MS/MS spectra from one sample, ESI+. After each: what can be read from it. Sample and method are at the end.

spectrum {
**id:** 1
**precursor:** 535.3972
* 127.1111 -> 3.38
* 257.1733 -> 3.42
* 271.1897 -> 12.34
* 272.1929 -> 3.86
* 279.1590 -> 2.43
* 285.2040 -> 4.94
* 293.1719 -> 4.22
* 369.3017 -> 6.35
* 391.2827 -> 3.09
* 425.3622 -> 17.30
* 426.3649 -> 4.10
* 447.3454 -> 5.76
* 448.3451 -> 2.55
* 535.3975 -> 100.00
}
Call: Small ions: 127.1111 C8H15O+. tR 11.0 min.

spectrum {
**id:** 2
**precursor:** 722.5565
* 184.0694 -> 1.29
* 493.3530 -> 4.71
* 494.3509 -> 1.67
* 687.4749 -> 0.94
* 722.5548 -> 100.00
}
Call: Tentative composition C42H76NO8+. This scan alone may not settle the call. tR 10.4 min.

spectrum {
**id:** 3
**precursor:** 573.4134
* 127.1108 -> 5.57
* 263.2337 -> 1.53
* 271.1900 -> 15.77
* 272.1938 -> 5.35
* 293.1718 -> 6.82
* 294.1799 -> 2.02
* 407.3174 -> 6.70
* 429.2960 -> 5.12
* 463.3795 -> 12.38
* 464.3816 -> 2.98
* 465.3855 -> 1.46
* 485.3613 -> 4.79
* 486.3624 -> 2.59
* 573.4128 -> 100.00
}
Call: Small ions: 127.1108 C8H15O+. tR 10.9 min.

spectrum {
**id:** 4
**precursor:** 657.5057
* 353.2647 -> 3.61
* 355.2823 -> 5.61 <C21H39O4+>
* 356.2858 -> 2.20
* 377.2623 -> 3.97 <C21H38NaO4+>
* 407.3137 -> 4.81 <C25H43O4+>
* 408.3168 -> 3.59
* 409.3293 -> 3.35 <C25H45O4+>
* 429.2981 -> 2.50
* 431.3104 -> 3.09 <C25H44NaO4+>
* 547.4730 -> 8.28
* 548.4779 -> 4.41 <C35H64O4+•>
* 569.4565 -> 6.45
* 591.4922 -> 3.42
* 657.5057 -> 100.00 <precursor>
}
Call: Composition C39H70NaO6+; not identified further. Confidence 0.95. tR 12.5 min.

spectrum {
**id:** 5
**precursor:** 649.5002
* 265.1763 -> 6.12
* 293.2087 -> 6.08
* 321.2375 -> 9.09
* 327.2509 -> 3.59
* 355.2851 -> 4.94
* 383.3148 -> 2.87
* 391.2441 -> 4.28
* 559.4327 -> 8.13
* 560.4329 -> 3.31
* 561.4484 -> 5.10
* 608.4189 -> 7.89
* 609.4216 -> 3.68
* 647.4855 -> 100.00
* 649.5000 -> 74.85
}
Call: Tentative composition C37H70NaO7+. This ion alone may not settle the call. tR 11.2 min.

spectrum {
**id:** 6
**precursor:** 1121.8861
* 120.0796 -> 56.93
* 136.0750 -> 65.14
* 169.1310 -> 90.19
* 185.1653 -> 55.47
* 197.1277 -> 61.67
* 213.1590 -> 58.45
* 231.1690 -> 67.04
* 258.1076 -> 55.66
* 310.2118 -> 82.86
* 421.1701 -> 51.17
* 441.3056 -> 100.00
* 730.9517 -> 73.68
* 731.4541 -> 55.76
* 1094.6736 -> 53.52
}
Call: Small ions: 136.0750 C8H10NO+, 120.0796 C8H10N+. Often a marker: 136.0750 (tyrosine immonium), 120.0796 (phenylalanine immonium); isomers are possible. tR 5.3 min.

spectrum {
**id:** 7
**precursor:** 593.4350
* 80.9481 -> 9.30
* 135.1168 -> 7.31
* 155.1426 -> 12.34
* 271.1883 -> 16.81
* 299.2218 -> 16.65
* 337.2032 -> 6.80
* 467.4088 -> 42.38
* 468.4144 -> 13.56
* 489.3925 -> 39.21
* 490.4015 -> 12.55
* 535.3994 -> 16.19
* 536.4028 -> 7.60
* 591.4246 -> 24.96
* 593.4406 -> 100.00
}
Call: Small ions: 155.1426 C10H19O+. tR 11.0 min.

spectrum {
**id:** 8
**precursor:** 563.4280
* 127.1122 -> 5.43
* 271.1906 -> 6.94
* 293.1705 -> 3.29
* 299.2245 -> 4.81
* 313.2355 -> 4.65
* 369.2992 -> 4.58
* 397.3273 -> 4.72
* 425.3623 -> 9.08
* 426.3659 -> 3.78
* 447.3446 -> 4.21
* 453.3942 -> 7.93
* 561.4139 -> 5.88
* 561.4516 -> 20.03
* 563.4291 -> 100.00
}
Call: No confident match or formula. tR 11.4 min.

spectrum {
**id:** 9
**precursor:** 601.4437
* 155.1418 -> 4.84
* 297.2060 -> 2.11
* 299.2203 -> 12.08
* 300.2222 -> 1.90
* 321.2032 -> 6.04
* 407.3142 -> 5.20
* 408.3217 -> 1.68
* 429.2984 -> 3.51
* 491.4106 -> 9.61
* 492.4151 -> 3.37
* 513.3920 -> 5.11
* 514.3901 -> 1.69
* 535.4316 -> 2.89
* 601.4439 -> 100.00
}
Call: Small ions: 155.1418 C10H19O+. tR 11.3 min.

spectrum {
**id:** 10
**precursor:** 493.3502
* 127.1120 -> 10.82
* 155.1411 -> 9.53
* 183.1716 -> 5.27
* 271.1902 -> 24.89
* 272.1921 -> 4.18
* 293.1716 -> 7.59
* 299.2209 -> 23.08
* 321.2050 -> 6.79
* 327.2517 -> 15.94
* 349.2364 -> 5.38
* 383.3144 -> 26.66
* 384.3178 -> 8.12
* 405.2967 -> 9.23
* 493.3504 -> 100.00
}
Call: Not annotated. tR 10.3 min.

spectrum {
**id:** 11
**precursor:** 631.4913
* 155.1420 -> 3.06 <C10H19O+>
* 327.2517 -> 13.22 <C19H35O4+>
* 328.2548 -> 3.48
* 349.2328 -> 5.76 <C19H34NaO4+>
* 350.2360 -> 2.11
* 355.2812 -> 2.00 <C21H39O4+>
* 381.2991 -> 2.34 <C23H41O4+>
* 437.3628 -> 8.39
* 438.3637 -> 2.12
* 459.3432 -> 4.06 <C27H48NaO4+>
* 493.4255 -> 9.53
* 494.4271 -> 2.24
* 515.4057 -> 5.64 <C31H56NaO4+>
* 631.4902 -> 100.00 <precursor>
}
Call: Tentative composition C37H68NaO6+. tR 12.4 min.

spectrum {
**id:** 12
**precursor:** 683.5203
* 383.3167 -> 11.83
* 405.2976 -> 8.83 <C25H41O4+>
* 406.3069 -> 2.94 <C25H42O4+•>
* 427.2812 -> 5.36
* 428.2829 -> 3.62
* 573.4843 -> 7.65 <C37H65O4+>
* 574.4915 -> 4.06
* 595.4708 -> 4.09 <C39H63O4+ loss of C2H9NaO2>
* 596.4652 -> 3.19
* 617.5106 -> 15.20 <C39H69O5+ loss of C2H3NaO>
* 618.5207 -> 2.79
* 619.4993 -> 2.73 <C40H68NaO3+ loss of CH2O2 + H2O>
* 683.5212 -> 100.00 <precursor>
}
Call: Tentative composition C41H72NaO6+. tR 12.7 min.

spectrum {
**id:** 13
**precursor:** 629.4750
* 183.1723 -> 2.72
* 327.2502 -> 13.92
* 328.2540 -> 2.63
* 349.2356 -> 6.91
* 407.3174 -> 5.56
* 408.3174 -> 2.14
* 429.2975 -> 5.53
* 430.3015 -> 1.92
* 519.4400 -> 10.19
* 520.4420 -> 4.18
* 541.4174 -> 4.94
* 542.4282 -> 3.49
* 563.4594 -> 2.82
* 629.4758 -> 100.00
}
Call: Not annotated. tR 11.9 min.

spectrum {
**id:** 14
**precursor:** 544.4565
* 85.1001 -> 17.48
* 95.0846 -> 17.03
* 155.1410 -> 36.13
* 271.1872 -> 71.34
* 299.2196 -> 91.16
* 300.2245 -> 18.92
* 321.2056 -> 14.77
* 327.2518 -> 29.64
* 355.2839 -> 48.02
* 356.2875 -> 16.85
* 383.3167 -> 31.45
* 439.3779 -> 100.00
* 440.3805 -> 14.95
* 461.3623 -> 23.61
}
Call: Tentative composition C31H62NO6+. This ion alone may not settle the call. tR 11.2 min.

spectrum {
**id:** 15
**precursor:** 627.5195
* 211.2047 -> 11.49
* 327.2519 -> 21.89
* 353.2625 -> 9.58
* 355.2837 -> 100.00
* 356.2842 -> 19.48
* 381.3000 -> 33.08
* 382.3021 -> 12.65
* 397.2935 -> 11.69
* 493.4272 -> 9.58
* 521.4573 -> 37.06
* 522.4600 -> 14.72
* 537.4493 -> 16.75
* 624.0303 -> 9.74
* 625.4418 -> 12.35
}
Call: Tentative composition C37H71O7+. This scan alone may not settle the call. tR 11.1 min.

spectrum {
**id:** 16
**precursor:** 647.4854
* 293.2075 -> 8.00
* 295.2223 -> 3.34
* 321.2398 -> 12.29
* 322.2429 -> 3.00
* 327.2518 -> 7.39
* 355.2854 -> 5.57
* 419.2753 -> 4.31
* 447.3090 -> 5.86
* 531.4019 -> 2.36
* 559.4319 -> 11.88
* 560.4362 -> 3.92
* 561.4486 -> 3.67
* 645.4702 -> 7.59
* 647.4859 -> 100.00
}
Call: No confident match or formula. tR 11.1 min.

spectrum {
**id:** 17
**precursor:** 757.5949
* 293.2072 -> 2.39 <C16H30NaO3+>
* 319.2231 -> 6.70 <C18H32NaO3+>
* 320.2301 -> 2.37
* 321.2397 -> 8.13 <C20H33O3+>
* 437.3581 -> 2.49
* 439.3651 -> 2.39
* 459.3515 -> 2.14
* 475.3395 -> 3.70 <C29H47O5+>
* 487.3705 -> 1.99 <C29H52NaO4+>
* 613.4855 -> 2.57
* 619.4933 -> 3.57
* 641.5029 -> 3.07
* 755.5775 -> 7.05
* 757.5946 -> 100.00 <precursor>
}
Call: Tentative composition C45H82NaO7+. tR 12.9 min.

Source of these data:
Source given for the study: food metagenome
Acquired on: maXis
Material: shamrock farms half and half
Method: dilution 1x
Title: GFOP - subsets - Qemistree
